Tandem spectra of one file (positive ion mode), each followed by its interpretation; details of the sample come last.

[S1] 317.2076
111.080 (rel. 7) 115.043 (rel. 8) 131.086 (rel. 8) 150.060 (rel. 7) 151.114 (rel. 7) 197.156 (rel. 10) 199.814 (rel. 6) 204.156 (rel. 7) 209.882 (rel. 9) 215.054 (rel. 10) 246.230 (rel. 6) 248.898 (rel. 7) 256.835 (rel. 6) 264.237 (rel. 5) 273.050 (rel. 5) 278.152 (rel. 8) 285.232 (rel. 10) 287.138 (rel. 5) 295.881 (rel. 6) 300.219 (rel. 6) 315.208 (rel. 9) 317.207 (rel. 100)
Tentative composition C18H30NaO3+. This ion alone may not settle the call. Eluted at 9.8 min.

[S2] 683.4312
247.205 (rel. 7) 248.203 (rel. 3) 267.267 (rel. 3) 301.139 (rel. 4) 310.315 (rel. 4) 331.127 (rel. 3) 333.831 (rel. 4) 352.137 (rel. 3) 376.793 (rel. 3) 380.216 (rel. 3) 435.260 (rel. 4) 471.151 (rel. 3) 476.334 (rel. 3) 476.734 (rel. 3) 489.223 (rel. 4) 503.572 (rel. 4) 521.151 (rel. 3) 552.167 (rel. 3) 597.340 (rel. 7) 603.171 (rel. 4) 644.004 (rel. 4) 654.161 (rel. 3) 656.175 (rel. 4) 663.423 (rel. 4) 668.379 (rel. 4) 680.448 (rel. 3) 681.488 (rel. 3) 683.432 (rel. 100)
Tentative composition C35H64NaO11+. This ion alone may not settle the call. Eluted at 10.1 min.

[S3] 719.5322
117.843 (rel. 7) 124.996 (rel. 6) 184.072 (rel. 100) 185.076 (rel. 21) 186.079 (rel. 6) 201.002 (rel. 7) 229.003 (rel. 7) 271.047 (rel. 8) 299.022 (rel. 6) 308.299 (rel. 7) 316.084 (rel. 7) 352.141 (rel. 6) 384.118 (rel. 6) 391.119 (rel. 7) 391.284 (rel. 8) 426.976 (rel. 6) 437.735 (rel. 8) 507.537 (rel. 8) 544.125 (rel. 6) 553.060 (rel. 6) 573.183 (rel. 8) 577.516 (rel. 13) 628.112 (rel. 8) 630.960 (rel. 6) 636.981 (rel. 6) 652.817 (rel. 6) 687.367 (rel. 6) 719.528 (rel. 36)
A weak lead: PC 30:2, C38H72NO8P, [M+NH4]+. A better scan would help confirm this. Eluted at 10.5 min.
Peak formulas, by exact mass: m/z 184.072 C5H15NO4P+; m/z 719.528 C38H76N2O8P+ (precursor)

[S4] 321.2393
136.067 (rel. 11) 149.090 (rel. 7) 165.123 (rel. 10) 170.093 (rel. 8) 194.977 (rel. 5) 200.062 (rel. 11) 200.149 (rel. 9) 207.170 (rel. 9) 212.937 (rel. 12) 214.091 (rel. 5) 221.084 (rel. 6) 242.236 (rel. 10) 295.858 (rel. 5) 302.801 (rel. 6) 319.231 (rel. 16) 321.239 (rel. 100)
Tentative composition C18H34NaO3+. This ion alone may not settle the call. Eluted at 10.8 min.

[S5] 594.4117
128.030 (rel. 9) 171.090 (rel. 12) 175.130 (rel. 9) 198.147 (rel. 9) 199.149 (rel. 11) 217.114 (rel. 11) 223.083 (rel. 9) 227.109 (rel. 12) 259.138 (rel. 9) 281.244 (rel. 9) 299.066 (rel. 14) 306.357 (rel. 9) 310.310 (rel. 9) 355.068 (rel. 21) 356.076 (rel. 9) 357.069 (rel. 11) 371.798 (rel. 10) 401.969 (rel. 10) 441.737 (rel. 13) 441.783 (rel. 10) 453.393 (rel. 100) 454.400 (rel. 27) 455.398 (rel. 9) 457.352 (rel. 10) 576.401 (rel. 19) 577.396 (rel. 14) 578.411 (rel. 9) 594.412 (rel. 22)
Probably PE 25:0, C30H60NO8P, as [M+H]+. Eluted at 11.2 min.
Peak formulas, by exact mass: m/z 175.130 C9H19O3+; m/z 198.147 C11H20NO2+; m/z 199.149 C15H19+; m/z 281.244 C18H33O2+; m/z 310.310 C20H40NO+; m/z 453.393 C28H53O4+ (C2H8NO4P lost); m/z 576.401 C30H59NO7P+ (H2O lost); m/z 594.412 C30H61NO8P+ (precursor)

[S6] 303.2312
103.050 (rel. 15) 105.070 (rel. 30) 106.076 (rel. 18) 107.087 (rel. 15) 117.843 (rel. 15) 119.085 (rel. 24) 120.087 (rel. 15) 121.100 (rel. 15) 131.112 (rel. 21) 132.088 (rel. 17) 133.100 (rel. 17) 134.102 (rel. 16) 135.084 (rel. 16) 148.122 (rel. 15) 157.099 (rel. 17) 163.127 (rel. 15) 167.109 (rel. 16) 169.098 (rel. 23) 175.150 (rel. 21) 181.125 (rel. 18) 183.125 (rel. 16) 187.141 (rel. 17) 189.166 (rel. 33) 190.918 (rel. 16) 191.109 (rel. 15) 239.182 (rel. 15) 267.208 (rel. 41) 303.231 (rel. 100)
Tentative composition C20H31O2+. Some main peaks are unassigned, so the spectrum may be mixed. Eluted at 11.3 min.

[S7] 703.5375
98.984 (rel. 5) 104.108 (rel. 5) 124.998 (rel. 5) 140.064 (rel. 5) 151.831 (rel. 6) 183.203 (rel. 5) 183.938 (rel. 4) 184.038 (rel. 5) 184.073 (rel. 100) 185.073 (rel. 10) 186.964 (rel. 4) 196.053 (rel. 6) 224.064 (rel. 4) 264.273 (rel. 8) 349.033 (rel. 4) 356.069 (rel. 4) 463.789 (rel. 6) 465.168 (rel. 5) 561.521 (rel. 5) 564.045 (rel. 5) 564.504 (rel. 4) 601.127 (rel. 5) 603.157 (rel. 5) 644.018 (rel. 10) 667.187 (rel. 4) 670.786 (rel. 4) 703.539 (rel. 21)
Tentative composition C38H76N2O7P+. A better scan would help confirm this. Eluted at 11.4 min.
Peak formulas, by exact mass: m/z 98.984 H4O4P+; m/z 104.108 C5H14NO+; m/z 124.998 C4HN2O3+; m/z 564.504 C32H71NO4P+ (C6H5NO3 lost); m/z 703.539 C38H76N2O7P+ (precursor)

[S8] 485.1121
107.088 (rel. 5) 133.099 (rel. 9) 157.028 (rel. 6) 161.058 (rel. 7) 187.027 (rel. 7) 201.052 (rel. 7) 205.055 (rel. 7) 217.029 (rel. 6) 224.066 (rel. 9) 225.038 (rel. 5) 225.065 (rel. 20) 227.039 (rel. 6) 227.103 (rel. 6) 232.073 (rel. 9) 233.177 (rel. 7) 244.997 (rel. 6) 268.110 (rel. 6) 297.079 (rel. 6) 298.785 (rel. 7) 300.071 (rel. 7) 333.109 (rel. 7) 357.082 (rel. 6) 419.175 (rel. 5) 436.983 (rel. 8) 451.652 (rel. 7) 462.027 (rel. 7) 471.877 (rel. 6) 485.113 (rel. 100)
Tentative composition C23H21F3N2NaO3S+. This ion alone may not settle the call. Eluted at 11.5 min.
Peak formulas, by exact mass: m/z 107.088 C5H12FO+; m/z 485.113 C23H21F3N2NaO3S+ (precursor)

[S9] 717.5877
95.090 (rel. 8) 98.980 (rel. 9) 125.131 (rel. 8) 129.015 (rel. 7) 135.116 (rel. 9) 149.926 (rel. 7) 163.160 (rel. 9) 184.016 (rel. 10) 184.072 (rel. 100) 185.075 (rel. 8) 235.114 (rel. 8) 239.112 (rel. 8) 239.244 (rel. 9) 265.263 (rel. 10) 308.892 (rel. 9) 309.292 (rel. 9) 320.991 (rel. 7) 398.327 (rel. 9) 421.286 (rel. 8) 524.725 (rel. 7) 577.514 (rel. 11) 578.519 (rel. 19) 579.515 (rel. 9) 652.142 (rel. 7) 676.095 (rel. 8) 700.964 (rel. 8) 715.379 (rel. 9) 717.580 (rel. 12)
Probably SM 35:1;O2, C40H81N2O6P, as [M+H]+. Eluted at 11.5 min.
Peak formulas, by exact mass: m/z 125.131 C9H17+; m/z 135.116 C10H15+; m/z 184.016 C7H7NO3P+; m/z 184.072 C5H15NO4P+; m/z 265.263 C17H33N2+; m/z 309.292 C19H37N2O+; m/z 421.286 C20H42N2O5P+

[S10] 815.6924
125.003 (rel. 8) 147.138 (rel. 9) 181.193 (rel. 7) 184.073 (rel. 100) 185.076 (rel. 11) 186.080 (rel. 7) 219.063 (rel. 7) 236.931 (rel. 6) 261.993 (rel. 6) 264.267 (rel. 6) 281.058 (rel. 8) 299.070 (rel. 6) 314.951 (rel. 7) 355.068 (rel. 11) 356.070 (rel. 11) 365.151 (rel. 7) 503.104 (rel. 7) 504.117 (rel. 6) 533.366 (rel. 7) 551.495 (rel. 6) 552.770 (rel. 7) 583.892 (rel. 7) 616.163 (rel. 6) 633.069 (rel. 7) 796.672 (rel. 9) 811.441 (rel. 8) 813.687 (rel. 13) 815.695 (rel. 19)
A weak lead: SM 42:2;O2, C47H93N2O6P, [M+H]+. What was isolated is the M+2 isotope of that ion. Eluted at 12.1 min.

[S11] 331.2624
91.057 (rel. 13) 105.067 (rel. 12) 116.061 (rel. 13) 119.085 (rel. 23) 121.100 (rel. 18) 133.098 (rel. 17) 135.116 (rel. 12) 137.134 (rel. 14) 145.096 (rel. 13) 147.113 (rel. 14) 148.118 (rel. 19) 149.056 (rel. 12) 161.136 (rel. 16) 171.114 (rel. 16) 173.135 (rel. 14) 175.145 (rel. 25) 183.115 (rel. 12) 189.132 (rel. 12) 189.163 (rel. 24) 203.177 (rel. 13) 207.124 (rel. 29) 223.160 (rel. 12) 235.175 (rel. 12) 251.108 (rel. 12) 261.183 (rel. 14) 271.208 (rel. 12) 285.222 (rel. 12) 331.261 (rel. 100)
Tentative composition C22H35O2+. Some main peaks are unassigned, so the spectrum may be mixed. Eluted at 12.1 min.

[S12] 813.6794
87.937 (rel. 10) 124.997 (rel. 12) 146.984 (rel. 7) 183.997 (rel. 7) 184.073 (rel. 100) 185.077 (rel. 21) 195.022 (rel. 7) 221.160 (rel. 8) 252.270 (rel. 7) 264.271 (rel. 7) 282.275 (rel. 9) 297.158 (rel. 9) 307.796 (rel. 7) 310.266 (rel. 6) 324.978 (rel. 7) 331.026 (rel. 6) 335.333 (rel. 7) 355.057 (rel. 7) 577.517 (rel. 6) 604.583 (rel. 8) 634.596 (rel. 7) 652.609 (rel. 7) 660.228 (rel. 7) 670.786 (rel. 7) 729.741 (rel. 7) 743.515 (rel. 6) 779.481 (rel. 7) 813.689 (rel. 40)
Probably SM 42:2;O2, C47H93N2O6P, as [M+H]+. A better scan would help confirm this. Eluted at 12.2 min.
Peak formulas, by exact mass: m/z 124.997 C4HN2O3+; m/z 146.984 C4H4O4P+; m/z 252.270 C17H34N+; m/z 282.275 C18H36NO+; m/z 335.333 C23H43O+; m/z 604.583 C36H79NO3P+; m/z 813.689 C47H94N2O6P+ (precursor)

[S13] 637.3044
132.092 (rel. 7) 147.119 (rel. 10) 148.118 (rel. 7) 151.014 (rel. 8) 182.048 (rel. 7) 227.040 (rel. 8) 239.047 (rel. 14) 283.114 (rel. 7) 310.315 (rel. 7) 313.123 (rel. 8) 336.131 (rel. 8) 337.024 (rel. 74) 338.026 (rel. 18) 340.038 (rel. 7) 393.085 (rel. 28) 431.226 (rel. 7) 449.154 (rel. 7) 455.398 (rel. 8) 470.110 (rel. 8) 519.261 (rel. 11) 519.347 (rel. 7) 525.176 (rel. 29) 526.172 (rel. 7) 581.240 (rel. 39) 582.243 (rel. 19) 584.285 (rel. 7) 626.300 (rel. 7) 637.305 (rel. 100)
Tentative composition C33H51O8P2+. A better scan would help confirm this. Eluted at 12.3 min.
Peak formulas, by exact mass: m/z 151.014 C4H8O4P+; m/z 393.085 C15H23O8P2+; m/z 525.176 C25H35O8P2+ (C8H16 lost); m/z 581.240 C29H43O8P2+ (C4H8 lost); m/z 637.305 C33H51O8P2+ (precursor)
Possible structures for C33H50O8P2 [M+H]+ (probability): CC(C)(C)c1ccc(OP2(=O)OCC3(CO2)COP(=O)(Oc2ccc(C(C)(C)C)cc2C(C)(C)C)OC3)c(C(C)(C)C)c1, p=0.30; something else, p=0.70

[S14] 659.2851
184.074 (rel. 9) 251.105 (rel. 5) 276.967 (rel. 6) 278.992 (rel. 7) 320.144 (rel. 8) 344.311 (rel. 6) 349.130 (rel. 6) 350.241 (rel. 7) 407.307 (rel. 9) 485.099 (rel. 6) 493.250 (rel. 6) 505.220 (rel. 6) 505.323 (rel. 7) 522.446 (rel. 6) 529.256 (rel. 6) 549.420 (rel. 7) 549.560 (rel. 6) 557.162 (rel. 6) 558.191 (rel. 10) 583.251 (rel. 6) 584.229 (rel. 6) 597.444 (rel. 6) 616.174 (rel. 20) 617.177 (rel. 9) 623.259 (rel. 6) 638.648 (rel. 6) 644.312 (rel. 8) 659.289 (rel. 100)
Neutral losses: 2 H2O to 623.259. No formula scored well. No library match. Eluted at 12.3 min.

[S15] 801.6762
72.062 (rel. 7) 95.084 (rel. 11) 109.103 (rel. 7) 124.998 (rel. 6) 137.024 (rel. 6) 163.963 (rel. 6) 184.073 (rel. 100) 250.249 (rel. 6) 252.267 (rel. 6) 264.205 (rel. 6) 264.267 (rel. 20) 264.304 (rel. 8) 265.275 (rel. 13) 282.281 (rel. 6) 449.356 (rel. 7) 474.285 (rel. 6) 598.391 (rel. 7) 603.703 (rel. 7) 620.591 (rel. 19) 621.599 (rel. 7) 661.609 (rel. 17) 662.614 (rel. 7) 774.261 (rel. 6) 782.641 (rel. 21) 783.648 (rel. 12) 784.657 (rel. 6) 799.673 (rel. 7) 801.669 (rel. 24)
No formula scored well. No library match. Eluted at 12.4 min.

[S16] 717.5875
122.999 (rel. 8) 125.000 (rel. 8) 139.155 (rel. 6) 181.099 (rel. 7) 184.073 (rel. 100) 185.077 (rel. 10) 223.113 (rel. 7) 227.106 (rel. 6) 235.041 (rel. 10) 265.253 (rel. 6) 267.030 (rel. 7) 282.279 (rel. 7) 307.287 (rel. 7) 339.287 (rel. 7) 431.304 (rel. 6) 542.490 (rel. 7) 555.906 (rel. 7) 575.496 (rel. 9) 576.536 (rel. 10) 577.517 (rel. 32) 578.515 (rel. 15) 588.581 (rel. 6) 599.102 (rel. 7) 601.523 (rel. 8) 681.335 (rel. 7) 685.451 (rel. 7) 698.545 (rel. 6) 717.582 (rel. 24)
A weak lead: SM 35:1;O2, C40H81N2O6P, [M+H]+. Eluted at 12.6 min.
Peak formulas, by exact mass: m/z 125.000 C2H6O4P+; m/z 184.073 C5H15NO4P+; m/z 223.113 C16H15O+; m/z 265.253 C18H33O+; m/z 282.279 C18H36NO+; m/z 339.287 C21H39O3+; m/z 431.304 C22H44N2O4P+; m/z 576.536 C37H70NO3+ (C3H12NO3P lost); m/z 717.582 C40H82N2O6P+ (precursor)

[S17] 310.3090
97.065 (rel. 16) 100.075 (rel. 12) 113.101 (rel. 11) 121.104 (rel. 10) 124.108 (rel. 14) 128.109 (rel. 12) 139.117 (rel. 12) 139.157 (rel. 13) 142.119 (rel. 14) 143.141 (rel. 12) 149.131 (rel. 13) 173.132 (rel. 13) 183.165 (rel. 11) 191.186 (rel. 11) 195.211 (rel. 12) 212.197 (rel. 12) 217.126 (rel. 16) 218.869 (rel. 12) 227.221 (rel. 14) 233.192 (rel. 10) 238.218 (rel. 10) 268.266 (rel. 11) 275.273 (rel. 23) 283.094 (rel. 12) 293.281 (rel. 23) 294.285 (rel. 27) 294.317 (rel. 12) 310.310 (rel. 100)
Composition C20H40NO+; not identified further. A better scan would help confirm this. Eluted at 12.7 min.

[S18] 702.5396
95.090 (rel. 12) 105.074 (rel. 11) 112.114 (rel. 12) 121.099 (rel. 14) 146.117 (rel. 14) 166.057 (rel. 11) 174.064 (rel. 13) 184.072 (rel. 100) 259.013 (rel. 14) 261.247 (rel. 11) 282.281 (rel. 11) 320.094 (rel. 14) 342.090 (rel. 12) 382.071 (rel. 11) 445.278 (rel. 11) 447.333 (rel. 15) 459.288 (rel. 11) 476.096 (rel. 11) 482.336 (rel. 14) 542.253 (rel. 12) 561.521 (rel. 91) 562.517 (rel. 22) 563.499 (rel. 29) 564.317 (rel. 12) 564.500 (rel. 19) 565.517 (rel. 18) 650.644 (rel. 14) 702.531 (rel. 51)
Neutral losses: C2H8NO4P to 561.521. By mass alone: 112.114 C7H14N+. No formula scored well. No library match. Eluted at 13.0 min.

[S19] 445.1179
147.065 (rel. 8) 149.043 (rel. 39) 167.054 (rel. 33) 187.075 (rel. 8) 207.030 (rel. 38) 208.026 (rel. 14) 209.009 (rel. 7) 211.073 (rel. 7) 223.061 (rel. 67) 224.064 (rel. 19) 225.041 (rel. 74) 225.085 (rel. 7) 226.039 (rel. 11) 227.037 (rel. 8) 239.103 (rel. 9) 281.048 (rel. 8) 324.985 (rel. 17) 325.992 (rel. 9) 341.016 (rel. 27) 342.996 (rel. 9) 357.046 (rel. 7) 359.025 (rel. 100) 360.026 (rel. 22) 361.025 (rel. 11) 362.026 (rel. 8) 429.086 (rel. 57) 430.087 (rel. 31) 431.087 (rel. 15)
Reads as siloxane background ion. A better scan would help confirm this. Eluted at 13.1 min.

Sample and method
Source given for the study: mixed oral bacterial isolates
MS platform: maXis
Preparation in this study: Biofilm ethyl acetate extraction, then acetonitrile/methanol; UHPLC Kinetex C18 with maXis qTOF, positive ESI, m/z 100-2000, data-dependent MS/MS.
Run details: material: biofilm extract; medium: SHI medium with sucrose
Project: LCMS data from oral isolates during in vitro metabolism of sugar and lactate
Keywords: oral bacteria
